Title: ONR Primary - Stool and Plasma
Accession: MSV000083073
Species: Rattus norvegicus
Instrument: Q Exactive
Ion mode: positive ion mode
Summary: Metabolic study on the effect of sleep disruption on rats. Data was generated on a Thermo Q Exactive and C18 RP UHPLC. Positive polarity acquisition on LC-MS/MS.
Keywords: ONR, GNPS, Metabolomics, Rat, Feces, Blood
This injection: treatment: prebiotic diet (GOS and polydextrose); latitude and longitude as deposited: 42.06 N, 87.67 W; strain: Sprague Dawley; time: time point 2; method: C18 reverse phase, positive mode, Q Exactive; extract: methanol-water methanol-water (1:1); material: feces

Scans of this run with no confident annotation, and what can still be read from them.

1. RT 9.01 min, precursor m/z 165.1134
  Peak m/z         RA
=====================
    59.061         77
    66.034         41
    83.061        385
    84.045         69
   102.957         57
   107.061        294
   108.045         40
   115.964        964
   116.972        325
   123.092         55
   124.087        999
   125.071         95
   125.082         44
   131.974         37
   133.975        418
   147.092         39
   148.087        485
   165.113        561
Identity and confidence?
Tentative composition C8H13N4+.
Peak formulas, by exact mass: m/z 165.113 C8H13N4+ precursor; m/z 148.087 C8H10N3+; m/z 125.082 C5H9N4+; m/z 124.087 C6H10N3+; m/z 123.092 C7H11N2+; m/z 107.061 C6H7N2+; m/z 83.061 C4H7N2+; m/z 66.034 C4H4N+; m/z 59.061 C2H7N2+

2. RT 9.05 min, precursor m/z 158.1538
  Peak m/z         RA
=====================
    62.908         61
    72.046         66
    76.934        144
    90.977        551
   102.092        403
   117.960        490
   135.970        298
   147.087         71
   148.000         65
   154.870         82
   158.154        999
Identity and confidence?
Likely formula C9H19NO ([M+H]+, ion C9H20NO+).

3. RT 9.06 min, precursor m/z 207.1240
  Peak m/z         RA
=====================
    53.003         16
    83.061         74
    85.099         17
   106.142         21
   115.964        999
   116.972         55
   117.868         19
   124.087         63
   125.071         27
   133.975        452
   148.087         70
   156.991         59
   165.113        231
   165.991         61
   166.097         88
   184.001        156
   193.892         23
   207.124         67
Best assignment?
Ion formula C10H15N4O+; adduct and structure open. A better scan would help confirm this. Some main peaks are unassigned, so the spectrum may be mixed.
